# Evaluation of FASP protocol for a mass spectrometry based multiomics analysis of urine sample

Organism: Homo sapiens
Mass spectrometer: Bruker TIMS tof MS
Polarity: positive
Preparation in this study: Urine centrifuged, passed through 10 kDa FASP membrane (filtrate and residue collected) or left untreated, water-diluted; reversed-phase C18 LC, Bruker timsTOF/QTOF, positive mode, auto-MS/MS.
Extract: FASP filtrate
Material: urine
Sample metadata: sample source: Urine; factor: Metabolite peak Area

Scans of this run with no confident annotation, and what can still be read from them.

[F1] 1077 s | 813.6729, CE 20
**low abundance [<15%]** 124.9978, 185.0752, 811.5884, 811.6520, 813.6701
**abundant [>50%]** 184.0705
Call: Probably SM 42:2;O2, C47H93N2O6P, as [M+H]+.
Fragment ions: m/z 184.0705 C5H15NO4P+

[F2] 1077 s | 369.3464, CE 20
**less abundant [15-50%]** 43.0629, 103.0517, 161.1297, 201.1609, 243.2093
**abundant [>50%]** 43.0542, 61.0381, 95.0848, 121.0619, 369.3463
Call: Low-mass fragments fit 43.0542 C3H7+. Ranked ion formulas (unconfirmed): C22H45N2O2+ (56% of fragment height). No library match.

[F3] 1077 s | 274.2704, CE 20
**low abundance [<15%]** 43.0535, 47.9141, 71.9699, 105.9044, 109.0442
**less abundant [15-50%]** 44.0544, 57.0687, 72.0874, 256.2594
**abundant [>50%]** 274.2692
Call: Composition C16H36NO2+; not identified further. A better scan would help confirm this.
Fragment ions: m/z 43.0535 C3H7+ | m/z 57.0687 C4H9+ | m/z 256.2594 C16H34NO+

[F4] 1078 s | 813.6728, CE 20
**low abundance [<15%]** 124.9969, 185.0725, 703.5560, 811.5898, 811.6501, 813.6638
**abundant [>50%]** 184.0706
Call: Probably SM 42:2;O2, C47H93N2O6P, as [M+H]+.
Fragment ions: m/z 184.0706 C5H15NO4P+

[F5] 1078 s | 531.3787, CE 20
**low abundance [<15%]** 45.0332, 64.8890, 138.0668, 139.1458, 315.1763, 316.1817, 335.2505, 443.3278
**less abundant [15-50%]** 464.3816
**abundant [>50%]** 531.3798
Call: Low-mass fragments fit 139.1458 C10H19+, 45.0332 C2H5O+. Formula: undetermined. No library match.

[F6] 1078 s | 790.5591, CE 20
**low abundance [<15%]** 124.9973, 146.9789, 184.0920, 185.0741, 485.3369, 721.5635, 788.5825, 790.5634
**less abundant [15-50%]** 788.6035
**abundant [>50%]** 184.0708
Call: Formula: undetermined. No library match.

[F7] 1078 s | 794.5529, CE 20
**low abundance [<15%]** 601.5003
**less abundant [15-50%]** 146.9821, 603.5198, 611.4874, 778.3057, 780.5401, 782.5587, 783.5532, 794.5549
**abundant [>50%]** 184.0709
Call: Best ion formula, uncertain: C43H82NNaO8P+. This ion alone may not settle the call. The spectrum may be mixed.
Fragment ions: m/z 780.5401 C42H80NNaO8P+ | m/z 794.5549 precursor

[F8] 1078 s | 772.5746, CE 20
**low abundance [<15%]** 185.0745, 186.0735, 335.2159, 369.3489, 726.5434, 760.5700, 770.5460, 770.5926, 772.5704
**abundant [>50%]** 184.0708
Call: Best ion formula, uncertain: C43H83NO8P+.
Fragment ions: m/z 184.0708 C5H15NO4P+ | m/z 369.3489 C27H45+ | m/z 726.5434 C41H77NO7P+

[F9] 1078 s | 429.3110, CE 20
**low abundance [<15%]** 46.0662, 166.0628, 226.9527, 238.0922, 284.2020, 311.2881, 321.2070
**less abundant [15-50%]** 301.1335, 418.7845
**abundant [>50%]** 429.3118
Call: Low-mass fragments fit 46.0662 C2H8N+. Formula: undetermined. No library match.

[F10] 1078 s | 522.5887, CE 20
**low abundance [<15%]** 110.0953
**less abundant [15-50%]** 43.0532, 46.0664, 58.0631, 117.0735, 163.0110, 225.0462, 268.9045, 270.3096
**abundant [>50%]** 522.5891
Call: Best ion formula, uncertain: C36H76N+. A better scan would help confirm this.

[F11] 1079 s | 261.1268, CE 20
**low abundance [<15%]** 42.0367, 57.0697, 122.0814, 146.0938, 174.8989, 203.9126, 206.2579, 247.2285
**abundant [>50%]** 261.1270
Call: Low-mass fragments fit 57.0697 C4H9+. Formula: undetermined. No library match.

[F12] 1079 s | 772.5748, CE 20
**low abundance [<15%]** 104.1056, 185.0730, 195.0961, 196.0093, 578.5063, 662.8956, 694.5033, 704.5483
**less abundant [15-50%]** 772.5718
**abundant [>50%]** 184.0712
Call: Ion C43H83NO8P+, likely [M+H]+ of C43H82NO8P; structure open. Class: Glycerophospholipids.
Fragment ions: m/z 104.1056 C5H14NO+ | m/z 184.0712 C5H15NO4P+

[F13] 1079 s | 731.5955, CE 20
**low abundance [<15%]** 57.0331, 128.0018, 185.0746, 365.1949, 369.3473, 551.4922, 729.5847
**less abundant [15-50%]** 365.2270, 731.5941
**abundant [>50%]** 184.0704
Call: Composition C41H84N2O6P+; not identified further. Class: Sphingolipids. A better scan would help confirm this.
Fragment ions: m/z 57.0331 C3H5O+ | m/z 184.0704 C5H15NO4P+ | m/z 731.5941 precursor

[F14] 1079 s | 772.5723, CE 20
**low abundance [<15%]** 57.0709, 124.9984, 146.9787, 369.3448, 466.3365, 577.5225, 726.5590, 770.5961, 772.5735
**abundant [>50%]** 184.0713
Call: Best ion formula, uncertain: C43H83NO8P+.
Fragment ions: m/z 57.0709 C4H9+ | m/z 124.9984 C2H6O4P+ | m/z 184.0713 C5H15NO4P+ | m/z 772.5735 precursor

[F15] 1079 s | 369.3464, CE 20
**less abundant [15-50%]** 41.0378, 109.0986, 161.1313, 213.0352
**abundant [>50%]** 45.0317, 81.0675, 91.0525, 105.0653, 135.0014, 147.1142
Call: Best ion formula, uncertain: C27H45+. May be an in-source fragment. Some main peaks are unassigned, so the spectrum may be mixed.

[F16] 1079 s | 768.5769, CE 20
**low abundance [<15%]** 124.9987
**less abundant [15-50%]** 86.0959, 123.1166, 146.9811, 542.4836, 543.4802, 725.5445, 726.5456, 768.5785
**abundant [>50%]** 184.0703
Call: Low-mass fragments fit 86.0959 C5H12N+. Formula: undetermined. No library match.

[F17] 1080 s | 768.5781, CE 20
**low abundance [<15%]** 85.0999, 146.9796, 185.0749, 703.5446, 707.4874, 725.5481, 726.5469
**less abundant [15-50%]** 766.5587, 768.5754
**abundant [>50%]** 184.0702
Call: Low-mass fragments fit 85.0999 C6H13+. Formula: undetermined. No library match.

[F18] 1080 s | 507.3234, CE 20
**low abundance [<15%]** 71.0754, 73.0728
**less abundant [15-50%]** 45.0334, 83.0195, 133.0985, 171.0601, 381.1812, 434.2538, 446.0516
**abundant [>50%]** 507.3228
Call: Low-mass fragments fit 45.0334 C2H5O+. Formula: undetermined. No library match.

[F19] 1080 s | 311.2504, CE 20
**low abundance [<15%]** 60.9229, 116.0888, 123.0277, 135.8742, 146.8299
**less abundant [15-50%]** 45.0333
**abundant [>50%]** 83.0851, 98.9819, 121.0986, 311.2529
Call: Low-mass fragments fit 83.0851 C6H11+, 45.0333 C2H5O+. Formula: undetermined. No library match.

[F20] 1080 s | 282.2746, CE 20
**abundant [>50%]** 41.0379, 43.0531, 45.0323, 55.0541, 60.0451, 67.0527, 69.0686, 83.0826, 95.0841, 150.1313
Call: Ion C18H36NO+, likely [M+H]+ of C18H35NO; structure open. A better scan would help confirm this.
Fragment ions: m/z 41.0379 C3H5+ | m/z 43.0531 C3H7+ | m/z 45.0323 C2H5O+ | m/z 55.0541 C4H7+ | m/z 60.0451 C2H6NO+ | m/z 67.0527 C5H7+ | m/z 69.0686 C5H9+ | m/z 95.0841 C7H11+

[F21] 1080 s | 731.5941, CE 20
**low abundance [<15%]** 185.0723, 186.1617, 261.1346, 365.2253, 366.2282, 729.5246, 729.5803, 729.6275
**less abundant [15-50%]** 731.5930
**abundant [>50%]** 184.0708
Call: Composition C41H84N2O6P+; not identified further. Class: Sphingolipids. A better scan would help confirm this.
Fragment ions: m/z 184.0708 C5H15NO4P+

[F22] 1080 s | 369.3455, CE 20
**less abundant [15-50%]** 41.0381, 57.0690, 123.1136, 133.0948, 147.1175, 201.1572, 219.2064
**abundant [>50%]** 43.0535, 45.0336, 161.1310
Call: Best ion formula, uncertain: C27H45+. May be an in-source fragment. Some main peaks are unassigned, so the spectrum may be mixed.

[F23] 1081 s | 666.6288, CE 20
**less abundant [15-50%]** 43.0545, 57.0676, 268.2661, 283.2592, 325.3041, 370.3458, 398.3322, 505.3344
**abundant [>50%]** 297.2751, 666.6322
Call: Best ion formula, uncertain: C42H84NO4+. A better scan would help confirm this.
Fragment ions: m/z 43.0545 C3H7+ | m/z 283.2592 C18H35O2+ | m/z 297.2751 C19H37O2+ | m/z 666.6322 precursor

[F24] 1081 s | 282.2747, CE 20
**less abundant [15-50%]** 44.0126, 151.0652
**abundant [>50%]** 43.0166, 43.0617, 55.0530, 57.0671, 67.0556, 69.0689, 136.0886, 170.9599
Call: Composition C18H36NO+; not identified further. A better scan would help confirm this.

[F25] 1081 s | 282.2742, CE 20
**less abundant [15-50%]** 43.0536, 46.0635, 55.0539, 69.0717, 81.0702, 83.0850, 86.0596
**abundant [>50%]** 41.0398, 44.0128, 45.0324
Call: Ion C18H36NO+, likely [M+H]+ of C18H35NO; structure open. A better scan would help confirm this.
Fragment ions: m/z 41.0398 C3H5+ | m/z 43.0536 C3H7+ | m/z 44.0128 CH2NO+ | m/z 45.0324 C2H5O+ | m/z 46.0635 C2H8N+ | m/z 55.0539 C4H7+ | m/z 81.0702 C6H9+ | m/z 83.0850 C6H11+ | m/z 86.0596 C4H8NO+

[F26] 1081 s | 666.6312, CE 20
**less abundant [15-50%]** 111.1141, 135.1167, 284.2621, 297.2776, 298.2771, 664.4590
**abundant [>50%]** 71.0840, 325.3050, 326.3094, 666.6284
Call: Best ion formula, uncertain: C42H84NO4+. A better scan would help confirm this.
Fragment ions: m/z 71.0840 C5H11+ | m/z 135.1167 C10H15+ | m/z 297.2776 C19H37O2+ | m/z 325.3050 C21H41O2+ | m/z 666.6284 precursor

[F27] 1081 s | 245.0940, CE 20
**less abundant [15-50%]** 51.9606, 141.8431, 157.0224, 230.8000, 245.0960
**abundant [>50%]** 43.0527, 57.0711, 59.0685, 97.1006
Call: Low-mass fragments fit 97.1006 C7H13+, 57.0711 C4H9+, 43.0527 C3H7+. Formula: undetermined. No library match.

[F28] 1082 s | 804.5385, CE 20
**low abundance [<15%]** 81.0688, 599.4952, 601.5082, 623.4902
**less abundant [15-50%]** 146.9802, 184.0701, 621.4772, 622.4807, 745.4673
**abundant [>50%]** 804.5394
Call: Tentatively the lipid PC 38:7 (C46H78NO8P, [M+H]+). A better scan would help confirm this.
Fragment ions: m/z 81.0688 C6H9+

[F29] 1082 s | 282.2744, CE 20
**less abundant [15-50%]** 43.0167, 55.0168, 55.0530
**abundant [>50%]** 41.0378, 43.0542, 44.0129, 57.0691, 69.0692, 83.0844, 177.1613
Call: Ion C18H36NO+, likely [M+H]+ of C18H35NO; structure open. A better scan would help confirm this.
Fragment ions: m/z 41.0378 C3H5+ | m/z 43.0167 C2H3O+ | m/z 43.0542 C3H7+ | m/z 44.0129 CH2NO+ | m/z 55.0168 C3H3O+ | m/z 55.0530 C4H7+ | m/z 57.0691 C4H9+ | m/z 69.0692 C5H9+ | m/z 83.0844 C6H11+

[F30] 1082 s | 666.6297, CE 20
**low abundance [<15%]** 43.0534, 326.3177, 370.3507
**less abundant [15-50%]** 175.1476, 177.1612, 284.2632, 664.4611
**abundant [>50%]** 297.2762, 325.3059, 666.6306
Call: Best ion formula, uncertain: C42H84NO4+. A better scan would help confirm this.
Fragment ions: m/z 43.0534 C3H7+ | m/z 175.1476 C13H19+ | m/z 177.1612 C13H21+ | m/z 297.2762 C19H37O2+ | m/z 325.3059 C21H41O2+ | m/z 666.6306 precursor
